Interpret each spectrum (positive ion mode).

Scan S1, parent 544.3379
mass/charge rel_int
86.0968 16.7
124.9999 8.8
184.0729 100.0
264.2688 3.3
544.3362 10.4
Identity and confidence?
A weak lead: LPC 20:4, C28H50NO7P, [M+H]+. (p = 0.53). RT = 985 s.
Peaks:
  m/z 86.0968 C5H12N+
  m/z 124.9999 C2H6O4P+
  m/z 184.0729 C5H15NO4P+
  m/z 544.3362 C28H51NO7P+ precursor

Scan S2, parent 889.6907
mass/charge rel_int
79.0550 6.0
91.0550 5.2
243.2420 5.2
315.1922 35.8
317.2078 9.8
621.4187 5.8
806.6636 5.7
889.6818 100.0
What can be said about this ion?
Low-mass fragments fit 91.0550 C7H7+, 79.0550 C6H7+. RT = 900 s

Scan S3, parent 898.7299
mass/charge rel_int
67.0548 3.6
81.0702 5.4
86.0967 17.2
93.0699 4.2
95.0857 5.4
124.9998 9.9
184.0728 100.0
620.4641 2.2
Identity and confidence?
Low-mass fragments fit 95.0857 C7H11+, 86.0967 C5H12N+, 81.0702 C6H9+. RT = 893 s

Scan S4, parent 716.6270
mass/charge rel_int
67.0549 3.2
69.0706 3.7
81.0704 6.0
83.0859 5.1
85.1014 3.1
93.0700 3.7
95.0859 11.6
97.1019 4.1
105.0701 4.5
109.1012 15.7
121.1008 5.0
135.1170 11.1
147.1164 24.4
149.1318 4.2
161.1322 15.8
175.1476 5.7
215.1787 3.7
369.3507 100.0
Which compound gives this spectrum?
Low-mass fragments fit 161.1322 C12H17+, 147.1164 C11H15+, 135.1170 C10H15+, 121.1008 C9H13+, 109.1012 C8H13+, 95.0859 C7H11+, 83.0859 C6H11+, 81.0704 C6H9+. RT = 967 s

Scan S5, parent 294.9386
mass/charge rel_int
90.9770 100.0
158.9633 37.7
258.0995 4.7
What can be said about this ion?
Reads as inorganic or metal-containing ion. This scan alone may not settle the call. (p = 0.78). RT = 1241 s

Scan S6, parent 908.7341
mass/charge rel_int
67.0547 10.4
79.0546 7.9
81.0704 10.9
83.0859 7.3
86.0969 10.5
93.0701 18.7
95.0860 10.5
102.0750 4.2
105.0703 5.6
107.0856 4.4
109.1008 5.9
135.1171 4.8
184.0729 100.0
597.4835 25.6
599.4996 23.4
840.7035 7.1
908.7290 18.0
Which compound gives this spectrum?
Low-mass fragments fit 109.1008 C8H13+, 105.0703 C8H9+, 95.0860 C7H11+, 93.0701 C7H9+, 86.0969 C5H12N+, 83.0859 C6H11+, 81.0704 C6H9+, 79.0546 C6H7+, 67.0547 C5H7+. RT = 883 s

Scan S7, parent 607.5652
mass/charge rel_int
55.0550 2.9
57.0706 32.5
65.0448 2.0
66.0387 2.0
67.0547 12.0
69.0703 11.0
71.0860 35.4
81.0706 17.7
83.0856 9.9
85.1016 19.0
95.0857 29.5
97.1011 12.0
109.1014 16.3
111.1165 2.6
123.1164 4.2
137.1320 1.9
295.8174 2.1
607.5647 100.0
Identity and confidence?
Likely formula C39H76O5 ([M+H-H2O]+, ion C39H75O4+). Likely class: Glycerolipids. (p = 0.88). RT = 884 s.
Peaks:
  m/z 55.0550 C4H7+
  m/z 57.0706 C4H9+
  m/z 67.0547 C5H7+
  m/z 69.0703 C5H9+
  m/z 71.0860 C5H11+
  m/z 81.0706 C6H9+
  m/z 83.0856 C6H11+
  m/z 85.1016 C6H13+
  m/z 95.0857 C7H11+
  m/z 97.1011 C7H13+
  m/z 109.1014 C8H13+
  m/z 111.1165 C8H15+
  m/z 123.1164 C9H15+
  m/z 137.1320 C10H17+
  m/z 607.5647 C39H75O4+ precursor

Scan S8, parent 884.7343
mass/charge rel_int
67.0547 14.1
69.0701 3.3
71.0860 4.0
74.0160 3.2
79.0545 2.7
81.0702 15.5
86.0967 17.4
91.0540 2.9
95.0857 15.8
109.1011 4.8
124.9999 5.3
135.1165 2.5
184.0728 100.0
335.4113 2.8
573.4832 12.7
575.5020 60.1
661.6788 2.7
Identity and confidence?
Low-mass fragments fit 95.0857 C7H11+, 86.0967 C5H12N+, 81.0702 C6H9+, 67.0547 C5H7+. RT = 900 s

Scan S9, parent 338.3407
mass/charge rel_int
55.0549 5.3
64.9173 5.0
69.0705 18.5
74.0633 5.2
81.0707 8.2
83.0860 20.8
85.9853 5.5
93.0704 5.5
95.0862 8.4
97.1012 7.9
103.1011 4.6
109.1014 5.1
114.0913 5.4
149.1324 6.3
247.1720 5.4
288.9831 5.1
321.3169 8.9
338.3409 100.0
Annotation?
Probably FA 22:1 amide, C22H43NO, as [M+H]+. (p = 0.76). RT = 1009 s.
Peaks:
  m/z 55.0549 C4H7+
  m/z 69.0705 C5H9+
  m/z 81.0707 C6H9+
  m/z 83.0860 C6H11+
  m/z 93.0704 C7H9+
  m/z 95.0862 C7H11+
  m/z 97.1012 C7H13+
  m/z 109.1014 C8H13+
  m/z 114.0913 C6H12NO+
  m/z 149.1324 C11H17+
  m/z 321.3169 C22H41O+
  m/z 338.3409 C22H44NO+ precursor

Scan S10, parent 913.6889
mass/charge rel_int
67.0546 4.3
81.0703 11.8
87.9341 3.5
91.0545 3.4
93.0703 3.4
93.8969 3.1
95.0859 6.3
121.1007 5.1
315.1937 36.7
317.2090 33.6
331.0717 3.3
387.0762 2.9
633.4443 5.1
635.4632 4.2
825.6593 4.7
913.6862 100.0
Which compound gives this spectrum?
Low-mass fragments fit 121.1007 C9H13+, 95.0859 C7H11+, 93.0703 C7H9+, 91.0545 C7H7+, 81.0703 C6H9+, 67.0546 C5H7+. RT = 880 s

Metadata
Organism: Homo sapiens
Acquired on: Q-Exactive HF
Study design: Metabolomic and lipidomic profiling of samples from people taking part in intensive mindfulness training retreats. Samples were collected before and after the training to look for molecular changes linked to mindfulness.
Sample metadata: treatment: after mindfulness training; time: after training
Study: Metabolomic and lipidomic analysis of mindfulness treatment
MassIVE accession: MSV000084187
